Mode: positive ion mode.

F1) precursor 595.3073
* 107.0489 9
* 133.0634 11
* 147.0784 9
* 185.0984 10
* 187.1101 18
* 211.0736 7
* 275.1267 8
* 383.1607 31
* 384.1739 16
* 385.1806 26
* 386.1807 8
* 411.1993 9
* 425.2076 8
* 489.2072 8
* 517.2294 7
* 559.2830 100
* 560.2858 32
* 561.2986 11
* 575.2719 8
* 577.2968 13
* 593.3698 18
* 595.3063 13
Mass differences fit H2O to 577.2968, 2 H2O to 559.2830. Tentative formulas, best first: C33H41F2N4O4+ (91% of fragment height). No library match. RT 423 s.

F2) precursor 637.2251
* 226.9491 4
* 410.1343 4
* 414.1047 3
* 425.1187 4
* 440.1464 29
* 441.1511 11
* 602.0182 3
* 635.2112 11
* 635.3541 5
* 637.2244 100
Tentatively buddlenol C, COc1cc(C(O)C(CO)Oc2c(OC)cc(C3OCC4C(c5cc(OC)c(O)c(OC)c5)OCC34)cc2OC)ccc1O or a related isomer (C32H38O12, [M+Na]+). Class: Furanoid lignans. RT 294 s.
Ranked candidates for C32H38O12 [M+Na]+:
- buddlenol C, COc1cc(C(O)C(CO)Oc2c(OC)cc(C3OCC4C(c5cc(OC)c(O)c(OC)c5)OCC34)cc2OC)ccc1O, p=20%
- COc1cc(C2OCC3C(c4cc(OC)c(OC(CO)C(O)c5cccc(O)c5OC)c(OC)c4)OCC23)cc(OC)c1O, p=3%
- other, p=77%

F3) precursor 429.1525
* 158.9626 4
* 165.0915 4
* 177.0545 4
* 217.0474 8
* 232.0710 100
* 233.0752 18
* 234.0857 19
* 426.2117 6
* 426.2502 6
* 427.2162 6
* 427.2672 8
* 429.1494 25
Tentatively COc1cc(C(O)C(CO)Oc2c(OC)cc(C=CCO)cc2OC)ccc1O (C21H26O8, [M+Na]+). RT 252 s.
Ranked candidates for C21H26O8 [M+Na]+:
- COc1cc(C(O)C(CO)Oc2c(OC)cc(C=CCO)cc2OC)ccc1O, p=57%
- COc1ccc(C(O)C(CO)Oc2c(OC)cc(C=CCO)cc2OC)cc1O, p=4%
- other, p=39%
Assigned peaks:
- m/z 165.0915 C10H13O2+
- m/z 429.1494 precursor

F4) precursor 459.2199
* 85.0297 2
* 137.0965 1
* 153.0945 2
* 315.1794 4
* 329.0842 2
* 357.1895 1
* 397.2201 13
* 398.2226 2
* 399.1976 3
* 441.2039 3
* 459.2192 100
C20H36NaO10+; most likely C20H36O10 as [M+Na]+. No structure assigned. RT 297 s.
Ranked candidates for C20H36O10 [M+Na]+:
- CCCCCC(CC)OC1OC(COC(=O)CC(C)(O)CC(=O)O)C(O)C(O)C1O, p=43%
- CCCCCCCCOC1OC(COC(=O)CC(C)(O)CC(=O)O)C(O)C(O)C1O (in silico), p=5%
- other, p=52%
Assigned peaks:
- m/z 137.0965 C9H13O+
- m/z 315.1794 C16H27O6+
- m/z 329.0842 C12H18NaO9+
- m/z 397.2201 C19H34NaO7+ (loss of CH2O3)
- m/z 399.1976 C18H32NaO8+ (loss of C2H4O2)
- m/z 441.2039 C20H34NaO9+ (loss of H2O)
- m/z 459.2192 precursor

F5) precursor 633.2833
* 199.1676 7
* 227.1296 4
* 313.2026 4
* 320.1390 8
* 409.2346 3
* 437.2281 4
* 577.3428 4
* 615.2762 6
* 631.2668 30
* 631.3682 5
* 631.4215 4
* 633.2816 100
Tentative formulas, best first: C28H45N2O14+ (77% of fragment height). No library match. RT 411 s.

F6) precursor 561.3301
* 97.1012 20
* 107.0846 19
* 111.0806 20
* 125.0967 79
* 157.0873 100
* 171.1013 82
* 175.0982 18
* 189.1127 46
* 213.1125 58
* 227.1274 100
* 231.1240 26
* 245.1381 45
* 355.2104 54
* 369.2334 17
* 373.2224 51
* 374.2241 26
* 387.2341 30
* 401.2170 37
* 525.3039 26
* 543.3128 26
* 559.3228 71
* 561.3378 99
Low-mass fragments fit 125.0967 C8H13O+, 97.1012 C7H13+. No formula scored well. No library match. RT 365 s.

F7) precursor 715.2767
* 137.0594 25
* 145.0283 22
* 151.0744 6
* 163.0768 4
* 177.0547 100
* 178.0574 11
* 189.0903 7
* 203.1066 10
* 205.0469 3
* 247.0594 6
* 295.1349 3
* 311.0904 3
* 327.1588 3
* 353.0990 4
Ion formula probably C40H43O12+. Class: Dibenzylbutane lignans. RT 387 s.
Assigned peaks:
- m/z 137.0594 C8H9O2+
- m/z 145.0283 C9H5O2+
- m/z 151.0744 C9H11O2+
- m/z 177.0547 C10H9O3+
- m/z 189.0903 C12H13O2+
- m/z 203.1066 C13H15O2+
- m/z 247.0594 C13H11O5+

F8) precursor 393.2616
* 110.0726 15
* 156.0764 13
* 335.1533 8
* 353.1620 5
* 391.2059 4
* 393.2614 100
Ion formula probably C23H37O5+. This scan alone may not settle the call. RT 406 s.

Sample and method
Species: Homo sapiens
Mass spectrometer: maXis
Preparation in this study: C18 reversed-phase UPLC coupled to a Bruker Daltonics maXis Impact QTOF mass spectrometer for untargeted metabolomics.
Sample: method: C18 RP-UPLC, Bruker maXis Impact
Dataset: ONR Fecal match - ONR Plasma match
Keywords: human feces, human plasma
